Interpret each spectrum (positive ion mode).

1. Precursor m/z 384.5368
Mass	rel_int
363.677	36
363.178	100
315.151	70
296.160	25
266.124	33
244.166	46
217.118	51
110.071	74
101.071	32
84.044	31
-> Fragments with one fitting formula: 101.071 C4H9N2O+. Observed at 2.2 min.

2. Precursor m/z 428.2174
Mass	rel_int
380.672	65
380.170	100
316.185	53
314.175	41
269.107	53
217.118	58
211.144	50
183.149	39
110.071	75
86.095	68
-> Fragments with one fitting formula: 86.095 C5H12N+. Observed at 2.3 min.

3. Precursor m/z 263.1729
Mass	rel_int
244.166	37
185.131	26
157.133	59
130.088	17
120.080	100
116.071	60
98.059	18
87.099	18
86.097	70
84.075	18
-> Fragments with one fitting formula: 116.071 C5H10NO2+, 86.097 C5H12N+. Observed at 2.1 min.

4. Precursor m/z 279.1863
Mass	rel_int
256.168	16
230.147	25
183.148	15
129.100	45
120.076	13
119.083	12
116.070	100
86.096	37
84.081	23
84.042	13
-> Tentative composition C19H23N2+. A better scan would help confirm this. Some main peaks are unassigned, so the spectrum may be mixed. Observed at 2.3 min.

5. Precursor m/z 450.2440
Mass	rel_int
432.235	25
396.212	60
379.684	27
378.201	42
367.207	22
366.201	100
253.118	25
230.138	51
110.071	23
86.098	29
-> C22H33N4O6+; most likely C22H32N4O6 as [M+H]+. No structure assigned. The selected precursor is its M+1 isotope peak. Confidence 0.76. Observed at 2.2 min.

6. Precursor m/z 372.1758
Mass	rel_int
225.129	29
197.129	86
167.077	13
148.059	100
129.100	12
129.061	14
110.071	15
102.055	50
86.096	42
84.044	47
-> Tentative composition C16H26N3O7+. Confidence 0.55. Observed at 2.1 min.
Annotated peaks: 197.129 C10H17N2O2+; 148.059 C5H10NO4+; 110.071 C5H8N3+; 102.055 C4H8NO2+; 86.096 C5H12N+; 84.044 C4H6NO+

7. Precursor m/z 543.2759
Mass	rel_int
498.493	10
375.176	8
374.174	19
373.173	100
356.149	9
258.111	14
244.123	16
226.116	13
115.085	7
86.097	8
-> C23H39N6O9+; most likely C23H38N6O9 as [M+H]+. No structure assigned. A better scan would help confirm this. Confidence 0.93. Observed at 2.0 min.
Possible structures for C23H38N6O9 [M+H]+ (probability): 11% CCC(C)C(NC(=O)CN)C(=O)N1CCCC1C(=O)NC(CCC(N)=O)C(=O)NC(CCC(=O)O)C(=O)O (in silico); 9% CC(C)CC(NC(=O)CN)C(=O)N1CCCC1C(=O)NC(CCC(N)=O)C(=O)NC(CCC(=O)O)C(=O)O (in silico); 80% none of these
Annotated peaks: 356.149 C20H22NO5+; 258.111 C15H16NO3+; 244.123 C5H18N5O6+; 86.097 C5H12N+

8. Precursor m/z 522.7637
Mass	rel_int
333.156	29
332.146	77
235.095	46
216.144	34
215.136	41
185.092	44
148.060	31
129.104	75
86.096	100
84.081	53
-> Fragments with one fitting formula: 86.096 C5H12N+, 84.081 C5H10N+. Observed at 2.2 min.

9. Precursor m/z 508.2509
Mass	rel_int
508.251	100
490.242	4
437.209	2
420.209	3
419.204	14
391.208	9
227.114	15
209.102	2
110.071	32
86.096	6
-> C22H34N7O7+; most likely C22H33N7O7 as [M+H]+. No structure assigned. Class: Polypeptides. Confidence 0.89. Observed at 2.1 min.
Possible structures for C22H33N7O7 [M+H]+ (probability): 12% CC(C)CC(NC(=O)CNC(=O)C1CCC(=O)N1)C(=O)NC(Cc1cnc[nH]1)C(=O)NC(C)C(=O)O (in silico); 7% CCC(C)C(NC(=O)CNC(=O)C1CCC(=O)N1)C(=O)NC(Cc1cnc[nH]1)C(=O)NC(C)C(=O)O (in silico); 81% none of these
Annotated peaks: 508.251 C22H34N7O7+ (precursor); 490.242 C22H32N7O6+ loss of H2O; 419.204 C19H27N6O5+ loss of C3H7NO2; 391.208 C18H27N6O4+; 227.114 C9H15N4O3+; 110.071 C5H8N3+; 86.096 C5H12N+

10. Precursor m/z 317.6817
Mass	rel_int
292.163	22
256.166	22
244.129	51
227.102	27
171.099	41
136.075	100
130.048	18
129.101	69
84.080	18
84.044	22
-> Fragments with one fitting formula: 84.080 C5H10N+. Observed at 1.8 min.

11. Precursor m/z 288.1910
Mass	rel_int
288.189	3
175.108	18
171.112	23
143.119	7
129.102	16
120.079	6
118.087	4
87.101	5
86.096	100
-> Tentatively Ile-Gly-Val, CCC(C)C(N)C(=O)NCC(=O)NC(C(=O)O)C(C)C or a related isomer (C13H25N3O4, [M+H]+). Class: Polypeptides. Confidence 0.56. Observed at 2.1 min.
Possible structures for C13H25N3O4 [M+H]+ (probability): 56% Ile-Gly-Val, CCC(C)C(N)C(=O)NCC(=O)NC(C(=O)O)C(C)C; 6% Leu-Gly-Val, CC(C)CC(N)C(=O)NCC(=O)NC(C(=O)O)C(C)C; 38% none of these
Annotated peaks: 288.189 C13H26N3O4+ (precursor); 175.108 C7H15N2O3+; 171.112 C8H15N2O2+; 129.102 C6H13N2O+; 120.079 C8H10N+; 118.087 C5H12NO2+; 86.096 C5H12N+

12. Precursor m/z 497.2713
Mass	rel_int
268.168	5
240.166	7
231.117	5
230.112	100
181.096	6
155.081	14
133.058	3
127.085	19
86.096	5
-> Tentatively CCC(C)C(NC(=O)C1CCCN1C(=O)CN)C(=O)N1CCCC1C(=O)NC(CC(N)=O)C(=O)O or a related isomer (C22H36N6O7, [M+H]+). Class: Polypeptides. Confidence 0.52. Observed at 2.1 min.
Possible structures for C22H36N6O7 [M+H]+ (probability): 30% CCC(C)C(NC(=O)C1CCCN1C(=O)CN)C(=O)N1CCCC1C(=O)NC(CC(N)=O)C(=O)O; 10% CC(C)CC(NC(=O)C1CCCN1C(=O)CN)C(=O)N1CCCC1C(=O)NC(CC(N)=O)C(=O)O (in silico); 60% none of these
Annotated peaks: 268.168 C18H22NO+; 240.166 C7H22N5O4+; 230.112 C9H16N3O4+; 181.096 C9H13N2O2+; 155.081 C7H11N2O2+; 127.085 C6H11N2O+; 86.096 C5H12N+

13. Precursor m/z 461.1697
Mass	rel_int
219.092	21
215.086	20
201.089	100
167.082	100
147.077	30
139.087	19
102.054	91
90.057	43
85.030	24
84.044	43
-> C18H29N4O8S+; most likely C18H28N4O8S as [M+H]+. No structure assigned. Class: Polypeptides. A better scan would help confirm this. Confidence 0.90. Observed at 1.9 min.
Possible structures (probability): 15% CSCCC(NC(=O)C1CCC(=O)N1)C(=O)NC(CCC(=O)O)C(=O)NC(C)C(=O)O as [M+H]+ (in silico); 3% CSCCC(NC(=O)C(N)CCC(=O)O)C(=O)NC(CCC(=O)O)C(=O)NC(C)C(=O)O as [M+H-H2O]+ (in silico); 82% none of these
Annotated peaks: 219.092 C15H11N2+; 201.089 C11H11N3O+•; 167.082 C8H11N2O2+; 147.077 C5H11N2O3+; 139.087 C7H11N2O+; 102.054 C4H8NO2+; 84.044 C4H6NO+

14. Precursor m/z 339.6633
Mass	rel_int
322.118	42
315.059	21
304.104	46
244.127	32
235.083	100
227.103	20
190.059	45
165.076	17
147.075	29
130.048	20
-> Unknown. Observed at 1.5 min.

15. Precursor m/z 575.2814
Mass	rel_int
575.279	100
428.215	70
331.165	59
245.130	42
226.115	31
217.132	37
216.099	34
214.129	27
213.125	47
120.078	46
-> Tentatively NC(=O)CCC(NC(=O)C1CCCN1C(=O)C1CCCN1C(=O)C(N)Cc1ccccc1)C(=O)NC(CO)C(=O)O or a related isomer (C27H38N6O8, [M+H]+). Class: Polypeptides. A better scan would help confirm this. Confidence 0.68. Observed at 2.0 min.
Possible structures for C27H38N6O8 [M+H]+ (probability): 68% NC(=O)CCC(NC(=O)C1CCCN1C(=O)C1CCCN1C(=O)C(N)Cc1ccccc1)C(=O)NC(CO)C(=O)O; 32% none of these
Annotated peaks: 575.279 C27H39N6O8+ (precursor); 331.165 C18H23N2O4+; 245.130 C19H17+; 226.115 C5H16N5O5+; 214.129 C8H16N5O2+; 213.125 C13H15N3+•

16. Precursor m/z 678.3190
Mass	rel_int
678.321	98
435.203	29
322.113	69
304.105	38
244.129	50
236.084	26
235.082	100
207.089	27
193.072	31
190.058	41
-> Tentative composition C29H44N9O10+. Confidence 0.84. Observed at 1.7 min.
Annotated peaks: 678.321 C29H44N9O10+ (precursor); 193.072 C8H9N4O2+

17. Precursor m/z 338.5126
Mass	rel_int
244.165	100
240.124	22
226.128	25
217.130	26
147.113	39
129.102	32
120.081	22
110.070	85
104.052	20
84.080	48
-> Fragments with one fitting formula: 129.102 C6H13N2O+, 120.081 C8H10N+, 84.080 C5H10N+. Observed at 2.3 min.

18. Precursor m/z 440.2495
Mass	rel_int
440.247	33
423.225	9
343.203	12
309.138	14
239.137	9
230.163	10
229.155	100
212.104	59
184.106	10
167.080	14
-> C20H34N5O6+; most likely C20H33N5O6 as [M+H]+. No structure assigned. A better scan would help confirm this. Confidence 0.93. Observed at 1.9 min.
Possible structures for C20H33N5O6 [M+H]+ (probability): 8% CC(C)CC(NC(=O)C1CCCN1C(=O)C(CC(N)=O)NC(=O)C1CCCN1)C(=O)O (in silico); 5% CCC(C)C(NC(=O)C1CCCN1C(=O)C(CC(N)=O)NC(=O)C1CCCN1)C(=O)O (in silico); 87% none of these
Annotated peaks: 440.247 C20H34N5O6+ (precursor); 423.225 C20H31N4O6+ loss of NH3; 230.163 C14H20N3+; 229.155 C11H21N2O3+

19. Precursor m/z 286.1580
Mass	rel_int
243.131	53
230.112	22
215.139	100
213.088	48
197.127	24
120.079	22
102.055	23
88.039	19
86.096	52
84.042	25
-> Fragments with one fitting formula: 102.055 C4H8NO2+, 88.039 C3H6NO2+, 86.096 C5H12N+. Observed at 2.2 min.

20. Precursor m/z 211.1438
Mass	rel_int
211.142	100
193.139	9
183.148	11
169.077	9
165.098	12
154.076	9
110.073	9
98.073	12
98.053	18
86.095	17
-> Tentative composition C11H19N2O2+. Observed at 1.7 min.

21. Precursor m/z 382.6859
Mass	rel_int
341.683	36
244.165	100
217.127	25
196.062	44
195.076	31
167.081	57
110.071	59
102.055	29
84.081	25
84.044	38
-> Fragments with one fitting formula: 102.055 C4H8NO2+, 84.081 C5H10N+, 84.044 C4H6NO+. Observed at 2.2 min.

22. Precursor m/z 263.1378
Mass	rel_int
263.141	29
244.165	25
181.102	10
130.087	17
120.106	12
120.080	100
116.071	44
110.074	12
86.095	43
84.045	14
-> C14H19N2O3+; most likely C14H18N2O3 as [M+H]+. No structure assigned. Class: Carboxylic acids and derivatives. Confidence 0.80. Observed at 2.0 min.
Annotated peaks: 263.141 C14H19N2O3+ (precursor); 130.087 C6H12NO2+; 120.080 C8H10N+; 116.071 C5H10NO2+; 86.095 C5H12N+; 84.045 C4H6NO+

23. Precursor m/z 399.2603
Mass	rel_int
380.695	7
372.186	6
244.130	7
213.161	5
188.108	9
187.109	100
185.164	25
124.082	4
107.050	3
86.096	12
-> C19H35N4O5+; most likely C19H34N4O5 as [M+H]+. No structure assigned. Class: Polypeptides. Confidence 0.78. Observed at 1.6 min.
Possible structures for C19H34N4O5 [M+H]+ (probability): 7% CCC(C)C(NC(=O)C(N)C(C)C)C(=O)N1CCCC1C(=O)NC(C)C(=O)O (in silico); 5% CC(C)CC(N)C(=O)NC(C(=O)N1CCCC1C(=O)NC(C)C(=O)O)C(C)C (in silico); 3% CCC(C)C(N)C(=O)NC(C(=O)N1CCCC1C(=O)NC(C)C(=O)O)C(C)C (in silico); 3% CC(C)CC(NC(=O)C(N)C(C)C)C(=O)N1CCCC1C(=O)NC(C)C(=O)O (in silico); 82% none of these
Annotated peaks: 187.109 C11H13N3+•; 185.164 C10H21N2O+; 86.096 C5H12N+

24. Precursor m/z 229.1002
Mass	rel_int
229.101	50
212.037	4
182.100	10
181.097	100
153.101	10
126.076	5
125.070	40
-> Tentatively cyclo(methionylpropyl), CSCCC1NC(=O)C2CCCN2C1=O or a related isomer (C10H16N2O2S, [M+H]+). Confidence 0.58. Observed at 1.9 min.
Possible structures for C10H16N2O2S [M+H]+ (probability): 58% cyclo(methionylpropyl), CSCCC1NC(=O)C2CCCN2C1=O; 42% none of these
Annotated peaks: 229.101 C10H17N2O2S+ (precursor); 181.097 C9H13N2O2+ loss of CH4S; 153.101 C8H13N2O+ loss of C2H4OS; 125.070 C6H9N2O+

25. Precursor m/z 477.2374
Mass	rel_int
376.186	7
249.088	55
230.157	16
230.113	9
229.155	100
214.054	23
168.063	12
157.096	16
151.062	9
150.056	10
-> C20H37N4O7S+; most likely C20H36N4O7S as [M+H]+. No structure assigned. Class: Polypeptides. Confidence 0.89. Observed at 1.7 min.
Possible structures for C20H36N4O7S [M+H]+ (probability): 8% CCC(C)C(NC(=O)C1CCCN1C(=O)C(CCS(C)=O)NC(=O)C(N)C(C)O)C(=O)O (in silico); 3% CC(C)CC(NC(=O)C1CCCN1C(=O)C(CCS(C)=O)NC(=O)C(N)C(C)O)C(=O)O (in silico); 89% none of these
Annotated peaks: 376.186 C19H26N3O5+; 230.113 C9H16N3O4+; 229.155 C11H21N2O3+; 157.096 C7H13N2O2+; 151.062 C6H7N4O+

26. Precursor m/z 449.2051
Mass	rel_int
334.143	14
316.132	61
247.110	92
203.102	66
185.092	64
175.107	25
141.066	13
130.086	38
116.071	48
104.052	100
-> [M+H]+ of C18H32N4O7S; probably CSCCC(NC(=O)C(NC(=O)C(N)C(C)O)C(C)O)C(=O)N1CCCC1C(=O)O or a near isomer. Class: Carboxylic acids and derivatives. Confidence 0.78. Observed at 1.7 min.
Possible structures for C18H32N4O7S [M+H]+ (probability): 78% CSCCC(NC(=O)C(NC(=O)C(N)C(C)O)C(C)O)C(=O)N1CCCC1C(=O)O; 22% none of these
Annotated peaks: 334.143 C13H24N3O5S+; 316.132 C13H22N3O4S+; 247.110 C10H19N2O3S+; 203.102 C8H15N2O4+; 185.092 C8H13N2O3+; 175.107 C7H15N2O3+; 141.066 C6H9N2O2+; 130.086 C6H12NO2+; 116.071 C5H10NO2+; 104.052 C4H10NS+

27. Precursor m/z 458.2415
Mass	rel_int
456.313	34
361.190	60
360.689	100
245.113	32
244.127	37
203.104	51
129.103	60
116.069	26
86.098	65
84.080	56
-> Tentative composition C26H31F3N3O+. Confidence 0.57. Observed at 1.6 min.
Possible structures for C26H30F3N3O [M+H]+ (probability): 20% CC(NC(=O)N(Cc1ccccc1C(F)(F)F)CC(C)(C)CN)c1cccc2ccccc12; 80% none of these
Annotated peaks: 361.190 C21H24F3N2+ loss of C5H7NO; 203.104 C11H14F3+; 129.103 C6H13N2O+; 84.080 C5H10N+

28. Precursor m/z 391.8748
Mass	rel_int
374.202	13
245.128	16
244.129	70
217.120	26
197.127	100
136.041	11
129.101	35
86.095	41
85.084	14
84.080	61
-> Fragments with one fitting formula: 86.095 C5H12N+, 84.080 C5H10N+. Observed at 1.6 min.

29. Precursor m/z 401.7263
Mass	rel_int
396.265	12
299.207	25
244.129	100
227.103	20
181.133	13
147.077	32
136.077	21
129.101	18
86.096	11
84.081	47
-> Fragments with one fitting formula: 136.077 C8H10NO+, 86.096 C5H12N+, 84.081 C5H10N+. Observed at 2.2 min.

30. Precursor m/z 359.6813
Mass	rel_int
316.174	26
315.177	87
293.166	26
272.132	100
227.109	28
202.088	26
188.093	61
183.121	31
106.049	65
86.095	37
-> Fragments with one fitting formula: 106.049 C3H8NO3+. Observed at 2.2 min.

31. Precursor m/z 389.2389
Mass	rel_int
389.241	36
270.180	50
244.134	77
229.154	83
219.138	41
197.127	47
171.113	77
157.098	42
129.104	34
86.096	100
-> C17H33N4O6+; most likely C17H32N4O6 as [M+H]+. No structure assigned. Class: Polypeptides. A better scan would help confirm this. Confidence 0.93. Observed at 1.6 min.
Annotated peaks: 389.241 C17H33N4O6+ (precursor); 270.180 C13H24N3O3+; 244.134 C15H18NO2+; 229.154 C11H21N2O3+; 219.138 C14H19O2+; 197.127 C10H17N2O2+; 171.113 C8H15N2O2+; 86.096 C5H12N+

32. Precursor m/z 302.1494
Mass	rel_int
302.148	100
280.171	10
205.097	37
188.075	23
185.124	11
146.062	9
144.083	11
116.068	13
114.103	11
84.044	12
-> Tentatively prolyltryptophan, O=C(O)C(Cc1c[nH]c2ccccc12)NC(=O)C1CCCN1 or a related isomer (C16H19N3O3, [M+H]+). Observed at 1.8 min.

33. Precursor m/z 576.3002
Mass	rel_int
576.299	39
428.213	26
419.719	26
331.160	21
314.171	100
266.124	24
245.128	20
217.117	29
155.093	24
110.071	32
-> Tentative composition C28H42N5O8+. A better scan would help confirm this. Confidence 0.54. Observed at 2.2 min.
Annotated peaks: 576.299 C28H42N5O8+ (precursor); 428.213 C18H30N5O7+; 331.160 C13H23N4O6+; 314.171 C14H24N3O5+; 245.128 C14H17N2O2+; 217.117 C9H17N2O4+; 155.093 C6H11N4O+; 110.071 C5H8N3+

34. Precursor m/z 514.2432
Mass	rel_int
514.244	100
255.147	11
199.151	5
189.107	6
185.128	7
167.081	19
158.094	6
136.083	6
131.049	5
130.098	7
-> C21H36N7O6S+; most likely C21H35N7O6S as [M+H]+. No structure assigned. A better scan would help confirm this. Confidence 0.75. Observed at 1.8 min.
Annotated peaks: 514.244 C21H36N7O6S+ (precursor); 199.151 C12H23S+; 185.128 C9H17N2O2+; 167.081 C8H11N2O2+; 131.049 C9H7O+; 130.098 C5H12N3O+

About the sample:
Source given for the study: Homo sapiens
Instrument: maXis
Preparation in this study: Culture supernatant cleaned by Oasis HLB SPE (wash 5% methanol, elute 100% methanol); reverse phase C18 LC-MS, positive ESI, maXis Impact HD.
Material: culture supernatant
Medium: tryptic soy broth
Extract: SPE, 100% methanol elution
Method: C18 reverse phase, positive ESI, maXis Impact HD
Strain: Escherichia coli MS 57-2
Setting: aerobic
Project: HMP cultures full set
